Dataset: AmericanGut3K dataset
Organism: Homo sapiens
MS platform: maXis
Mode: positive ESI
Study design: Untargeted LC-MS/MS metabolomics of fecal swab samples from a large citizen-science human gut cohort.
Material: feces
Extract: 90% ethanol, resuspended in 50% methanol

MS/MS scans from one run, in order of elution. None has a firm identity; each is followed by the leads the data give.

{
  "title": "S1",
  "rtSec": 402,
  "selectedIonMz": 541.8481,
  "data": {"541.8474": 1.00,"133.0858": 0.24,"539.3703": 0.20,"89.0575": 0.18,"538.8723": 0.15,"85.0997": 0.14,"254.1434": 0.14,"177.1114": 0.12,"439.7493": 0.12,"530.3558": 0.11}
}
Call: No annotation.

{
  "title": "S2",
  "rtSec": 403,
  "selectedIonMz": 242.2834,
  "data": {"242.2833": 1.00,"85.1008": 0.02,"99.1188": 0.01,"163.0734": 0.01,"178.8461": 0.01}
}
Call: The ion is C16H36N+.

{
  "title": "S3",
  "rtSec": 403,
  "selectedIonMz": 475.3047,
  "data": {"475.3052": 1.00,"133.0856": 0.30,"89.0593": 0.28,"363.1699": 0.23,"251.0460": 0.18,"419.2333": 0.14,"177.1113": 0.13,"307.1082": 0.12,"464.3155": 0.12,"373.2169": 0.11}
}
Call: Small ions: 89.0593 C4H9O2+. Possible markers: 89.0593 (polyethylene glycol unit).

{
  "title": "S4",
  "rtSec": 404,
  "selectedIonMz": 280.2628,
  "data": {"280.2608": [1.00, "C18H34NO+ (precursor)"],"263.2340": [0.60, "C18H31O+"],"245.2273": 0.39,"95.0834": 0.31,"109.1002": [0.27, "C8H13+"],"179.1785": [0.23, "C13H23+"],"121.1004": [0.20, "C9H13+"],"83.0856": [0.18, "C6H11+"],"81.0698": [0.15, "C6H9+"],"128.1067": [0.14, "C7H14NO+"]}
}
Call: Tentatively the lipid FA 18:2 amide (C18H33NO, [M+H]+). (p = 0.58)

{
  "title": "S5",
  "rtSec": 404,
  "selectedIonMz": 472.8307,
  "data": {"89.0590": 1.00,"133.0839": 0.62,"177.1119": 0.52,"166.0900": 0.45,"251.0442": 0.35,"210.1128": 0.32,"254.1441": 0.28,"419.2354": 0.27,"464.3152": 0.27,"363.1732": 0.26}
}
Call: Small ions: 89.0590 C4H9O2+. Possible markers: 89.0590 (polyethylene glycol unit).

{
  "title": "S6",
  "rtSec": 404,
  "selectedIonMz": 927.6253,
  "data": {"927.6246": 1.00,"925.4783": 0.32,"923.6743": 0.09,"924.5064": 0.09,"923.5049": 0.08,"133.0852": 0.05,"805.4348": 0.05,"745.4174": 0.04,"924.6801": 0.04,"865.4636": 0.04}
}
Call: Small ions: 133.0852 C6H13O3+.

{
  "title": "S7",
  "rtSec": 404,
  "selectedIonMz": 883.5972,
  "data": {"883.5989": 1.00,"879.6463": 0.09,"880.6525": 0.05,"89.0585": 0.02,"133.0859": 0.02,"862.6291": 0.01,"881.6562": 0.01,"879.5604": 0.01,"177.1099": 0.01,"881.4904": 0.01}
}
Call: Small ions: 89.0585 C4H9O2+. Possible markers: 89.0585 (polyethylene glycol unit).

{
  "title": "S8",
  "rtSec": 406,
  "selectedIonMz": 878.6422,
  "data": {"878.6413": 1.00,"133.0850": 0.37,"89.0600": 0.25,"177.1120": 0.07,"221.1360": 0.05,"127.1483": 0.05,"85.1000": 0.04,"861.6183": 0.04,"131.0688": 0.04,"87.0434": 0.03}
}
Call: Small ions: 133.0850 C6H13O3+, 87.0434 C4H7O2+, 85.1000 C6H13+. Possible markers: 133.0850 (polyethylene glycol unit).

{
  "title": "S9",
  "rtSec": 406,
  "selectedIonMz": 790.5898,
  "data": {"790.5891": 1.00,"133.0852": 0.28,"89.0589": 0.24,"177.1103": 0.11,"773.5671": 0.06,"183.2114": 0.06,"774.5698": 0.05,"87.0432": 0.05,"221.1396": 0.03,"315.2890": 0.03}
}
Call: Small ions: 133.0852 C6H13O3+, 89.0589 C4H9O2+, 87.0432 C4H7O2+. Possible markers: 133.0852 (polyethylene glycol unit), 89.0589 (polyethylene glycol unit).

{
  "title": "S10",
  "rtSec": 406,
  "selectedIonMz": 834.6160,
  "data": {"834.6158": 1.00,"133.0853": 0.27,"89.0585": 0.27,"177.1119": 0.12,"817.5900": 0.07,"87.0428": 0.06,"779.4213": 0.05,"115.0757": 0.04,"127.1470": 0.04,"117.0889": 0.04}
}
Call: Small ions: 133.0853 C6H13O3+, 127.1470 C9H19+, 89.0585 C4H9O2+, 87.0428 C4H7O2+. Possible markers: 133.0853 (polyethylene glycol unit), 89.0585 (polyethylene glycol unit).

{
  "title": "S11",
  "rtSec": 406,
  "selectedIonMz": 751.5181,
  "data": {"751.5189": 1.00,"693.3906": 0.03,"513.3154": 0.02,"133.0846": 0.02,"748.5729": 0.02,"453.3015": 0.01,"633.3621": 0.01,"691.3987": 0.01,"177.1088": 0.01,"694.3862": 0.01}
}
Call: Small ions: 133.0846 C6H13O3+. Possible markers: 133.0846 (polyethylene glycol unit).

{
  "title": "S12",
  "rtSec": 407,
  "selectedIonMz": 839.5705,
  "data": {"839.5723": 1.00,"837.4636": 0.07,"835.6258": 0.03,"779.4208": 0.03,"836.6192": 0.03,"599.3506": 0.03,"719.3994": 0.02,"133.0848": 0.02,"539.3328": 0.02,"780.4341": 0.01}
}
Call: Small ions: 133.0848 C6H13O3+. Possible markers: 133.0848 (polyethylene glycol unit).

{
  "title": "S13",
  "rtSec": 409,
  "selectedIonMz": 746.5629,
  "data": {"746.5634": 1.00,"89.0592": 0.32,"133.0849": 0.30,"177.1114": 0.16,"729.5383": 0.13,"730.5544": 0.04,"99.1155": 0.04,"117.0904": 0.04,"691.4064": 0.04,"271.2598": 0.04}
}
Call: Small ions: 133.0849 C6H13O3+, 117.0904 C6H13O2+, 99.1155 C7H15+, 89.0592 C4H9O2+. Possible markers: 133.0849 (polyethylene glycol unit), 89.0592 (polyethylene glycol unit).

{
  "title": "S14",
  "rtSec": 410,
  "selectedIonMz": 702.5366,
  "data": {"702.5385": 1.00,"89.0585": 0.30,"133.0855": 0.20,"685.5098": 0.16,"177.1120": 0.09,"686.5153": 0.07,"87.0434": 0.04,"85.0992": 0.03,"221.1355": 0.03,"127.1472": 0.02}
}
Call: Small ions: 133.0855 C6H13O3+, 127.1472 C9H19+, 89.0585 C4H9O2+, 87.0434 C4H7O2+. Possible markers: 133.0855 (polyethylene glycol unit), 89.0585 (polyethylene glycol unit).

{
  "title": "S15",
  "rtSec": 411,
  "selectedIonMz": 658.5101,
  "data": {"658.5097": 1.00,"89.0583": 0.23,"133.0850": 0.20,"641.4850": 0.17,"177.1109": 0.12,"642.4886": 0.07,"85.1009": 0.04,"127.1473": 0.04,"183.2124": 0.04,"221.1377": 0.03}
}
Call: Small ions: 133.0850 C6H13O3+, 127.1473 C9H19+, 89.0583 C4H9O2+, 85.1009 C6H13+. Possible markers: 133.0850 (polyethylene glycol unit), 89.0583 (polyethylene glycol unit).

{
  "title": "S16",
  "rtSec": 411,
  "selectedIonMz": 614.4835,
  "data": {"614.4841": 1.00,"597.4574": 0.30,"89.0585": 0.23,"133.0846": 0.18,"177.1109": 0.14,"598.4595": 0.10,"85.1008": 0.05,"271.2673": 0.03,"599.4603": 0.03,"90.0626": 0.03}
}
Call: Small ions: 133.0846 C6H13O3+, 89.0585 C4H9O2+, 85.1008 C6H13+. Possible markers: 133.0846 (polyethylene glycol unit), 89.0585 (polyethylene glycol unit).

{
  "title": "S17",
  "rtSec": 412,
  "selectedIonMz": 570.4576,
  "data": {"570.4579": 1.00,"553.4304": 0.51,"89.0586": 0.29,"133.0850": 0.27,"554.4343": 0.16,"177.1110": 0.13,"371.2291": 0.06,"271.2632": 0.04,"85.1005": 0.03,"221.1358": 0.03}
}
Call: Small ions: 133.0850 C6H13O3+, 89.0586 C4H9O2+, 85.1005 C6H13+. Possible markers: 133.0850 (polyethylene glycol unit), 89.0586 (polyethylene glycol unit).

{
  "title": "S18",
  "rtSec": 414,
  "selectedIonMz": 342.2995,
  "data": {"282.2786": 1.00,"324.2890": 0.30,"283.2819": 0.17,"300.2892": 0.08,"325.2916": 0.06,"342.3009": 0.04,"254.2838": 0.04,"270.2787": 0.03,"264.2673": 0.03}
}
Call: The ion is C20H40NO3+. This scan alone may not settle the call.

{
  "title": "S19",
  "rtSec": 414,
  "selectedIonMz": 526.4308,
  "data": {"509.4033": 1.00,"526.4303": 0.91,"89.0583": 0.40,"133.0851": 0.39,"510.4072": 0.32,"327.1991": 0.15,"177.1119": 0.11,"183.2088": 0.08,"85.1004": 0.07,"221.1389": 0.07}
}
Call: C27H60NO8+; most likely C27H56O8 as [M+NH4]+. No structure assigned.

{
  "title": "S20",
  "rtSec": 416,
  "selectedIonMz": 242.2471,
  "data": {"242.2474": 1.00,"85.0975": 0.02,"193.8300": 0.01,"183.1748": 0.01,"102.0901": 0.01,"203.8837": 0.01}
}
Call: Ion formula probably C15H32NO+.

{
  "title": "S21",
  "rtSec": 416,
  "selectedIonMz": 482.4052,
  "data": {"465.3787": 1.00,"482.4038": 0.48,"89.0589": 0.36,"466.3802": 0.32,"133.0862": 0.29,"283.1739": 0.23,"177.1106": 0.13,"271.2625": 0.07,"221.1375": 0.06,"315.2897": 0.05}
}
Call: Ion formula probably C25H56NO7+. Another ion of the same compound would help confirm this.

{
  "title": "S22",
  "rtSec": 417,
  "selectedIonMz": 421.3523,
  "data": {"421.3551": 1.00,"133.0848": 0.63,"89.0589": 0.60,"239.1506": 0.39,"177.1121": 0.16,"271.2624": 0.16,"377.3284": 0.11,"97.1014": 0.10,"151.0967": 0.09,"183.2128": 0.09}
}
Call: Small ions: 151.0967 C7H11N4+, 133.0848 C6H13O3+, 89.0589 C4H9O2+. Possible markers: 133.0848 (polyethylene glycol unit), 89.0589 (polyethylene glycol unit).

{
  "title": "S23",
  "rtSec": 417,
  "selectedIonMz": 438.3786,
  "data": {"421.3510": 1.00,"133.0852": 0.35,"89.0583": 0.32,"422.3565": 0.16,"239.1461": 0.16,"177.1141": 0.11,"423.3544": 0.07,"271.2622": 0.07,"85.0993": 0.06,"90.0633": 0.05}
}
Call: C23H52NO6+; most likely C23H48O6 as [M+NH4]+. No structure assigned.

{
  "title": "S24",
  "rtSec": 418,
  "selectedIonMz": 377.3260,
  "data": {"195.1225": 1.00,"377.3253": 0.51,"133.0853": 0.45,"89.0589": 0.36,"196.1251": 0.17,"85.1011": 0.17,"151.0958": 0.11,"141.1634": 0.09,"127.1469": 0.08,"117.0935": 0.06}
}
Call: The ion is C21H45O5+. This scan alone may not settle the call.

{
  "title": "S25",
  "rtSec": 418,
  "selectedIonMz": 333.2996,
  "data": {"151.0951": [1.00, "C6H15O4+"],"89.0587": 0.72,"107.0708": 0.15,"85.0999": [0.13, "C6H13+"],"331.2103": 0.11,"120.8566": 0.11,"331.3387": 0.10,"133.0834": 0.09,"251.1127": 0.08,"312.1734": 0.08}
}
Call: C19H41O4+; most likely C19H40O4 as [M+H]+. No structure assigned. This scan alone may not settle the call. (p = 0.89).
Structure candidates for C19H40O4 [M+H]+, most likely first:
- 2-[2-(2-tridecoxyethoxy)ethoxy]ethanol, CCCCCCCCCCCCCOCCOCCOCCO, p=0.31
- 2-[2-[2-(2-pentyloctoxy)ethoxy]ethoxy]ethanol, CCCCCCC(CCCCC)COCCOCCOCCO, p=0.04
- 2-[2-(2-tridecan-5-yloxyethoxy)ethoxy]ethanol, CCCCCCCCC(CCCC)OCCOCCOCCO, p=0.03
- 1-[2-[2-(2-hexoxyethoxy)ethoxy]ethoxy]heptane, CCCCCCCOCCOCCOCCOCCCCCC, p=0.03
- 2-[2-(2-tridecan-6-yloxyethoxy)ethoxy]ethanol, CCCCCCCC(CCCCC)OCCOCCOCCO, p=0.03
- none of these, p=0.56

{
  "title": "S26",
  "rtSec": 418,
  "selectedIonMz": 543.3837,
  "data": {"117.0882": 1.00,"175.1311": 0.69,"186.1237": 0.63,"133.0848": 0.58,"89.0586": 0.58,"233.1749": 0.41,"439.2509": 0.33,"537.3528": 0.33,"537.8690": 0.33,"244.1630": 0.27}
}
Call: Small ions: 133.0848 C6H13O3+, 89.0586 C4H9O2+. Possible markers: 133.0848 (polyethylene glycol unit), 89.0586 (polyethylene glycol unit).

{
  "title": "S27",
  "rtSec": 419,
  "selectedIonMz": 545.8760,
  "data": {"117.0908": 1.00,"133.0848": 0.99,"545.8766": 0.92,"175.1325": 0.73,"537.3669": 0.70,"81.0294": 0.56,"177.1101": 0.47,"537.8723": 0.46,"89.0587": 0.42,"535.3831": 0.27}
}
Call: Small ions: 133.0848 C6H13O3+, 89.0587 C4H9O2+. Possible markers: 133.0848 (polyethylene glycol unit), 89.0587 (polyethylene glycol unit).

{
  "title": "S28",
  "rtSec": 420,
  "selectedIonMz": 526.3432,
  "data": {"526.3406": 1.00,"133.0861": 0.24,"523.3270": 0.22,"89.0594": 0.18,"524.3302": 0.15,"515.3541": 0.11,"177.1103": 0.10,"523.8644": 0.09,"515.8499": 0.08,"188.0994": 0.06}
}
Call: Small ions: 89.0594 C4H9O2+. Possible markers: 89.0594 (polyethylene glycol unit).

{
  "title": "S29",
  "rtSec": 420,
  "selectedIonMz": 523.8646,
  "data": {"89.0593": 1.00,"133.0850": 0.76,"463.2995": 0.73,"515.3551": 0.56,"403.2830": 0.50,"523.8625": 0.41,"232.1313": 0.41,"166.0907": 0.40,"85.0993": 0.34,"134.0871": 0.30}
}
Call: Small ions: 133.0850 C6H13O3+, 89.0593 C4H9O2+. Possible markers: 133.0850 (polyethylene glycol unit), 89.0593 (polyethylene glycol unit).

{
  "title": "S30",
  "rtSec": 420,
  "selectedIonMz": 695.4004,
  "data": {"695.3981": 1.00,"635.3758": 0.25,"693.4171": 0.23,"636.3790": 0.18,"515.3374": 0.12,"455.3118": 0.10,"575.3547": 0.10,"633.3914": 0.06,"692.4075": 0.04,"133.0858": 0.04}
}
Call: Neutral losses: C2H4O2 to 635.3758.

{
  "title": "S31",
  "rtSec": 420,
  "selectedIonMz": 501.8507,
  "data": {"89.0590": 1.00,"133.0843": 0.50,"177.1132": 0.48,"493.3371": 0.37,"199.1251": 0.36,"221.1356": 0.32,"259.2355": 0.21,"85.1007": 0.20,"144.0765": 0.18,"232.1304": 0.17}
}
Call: Small ions: 89.0590 C4H9O2+, 85.1007 C6H13+. Possible markers: 89.0590 (polyethylene glycol unit).

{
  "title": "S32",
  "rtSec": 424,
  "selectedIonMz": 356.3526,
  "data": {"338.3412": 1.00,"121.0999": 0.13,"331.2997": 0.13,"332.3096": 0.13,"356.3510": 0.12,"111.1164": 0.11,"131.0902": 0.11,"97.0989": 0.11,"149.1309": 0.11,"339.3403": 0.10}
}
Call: The ion is C22H46NO2+.

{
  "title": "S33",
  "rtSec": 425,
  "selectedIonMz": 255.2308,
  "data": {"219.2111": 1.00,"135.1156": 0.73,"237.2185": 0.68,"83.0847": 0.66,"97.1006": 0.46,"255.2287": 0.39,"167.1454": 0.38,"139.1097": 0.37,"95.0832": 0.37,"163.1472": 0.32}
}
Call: The ion is C16H31O2+.

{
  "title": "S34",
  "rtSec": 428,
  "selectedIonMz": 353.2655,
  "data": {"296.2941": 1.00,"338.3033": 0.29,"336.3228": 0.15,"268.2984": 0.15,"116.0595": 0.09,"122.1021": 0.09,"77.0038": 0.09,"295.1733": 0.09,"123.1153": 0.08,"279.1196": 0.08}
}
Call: The ion is C19H38NaO4+. Another ion of the same compound would help confirm this. Some main peaks are unassigned, so the spectrum may be mixed.
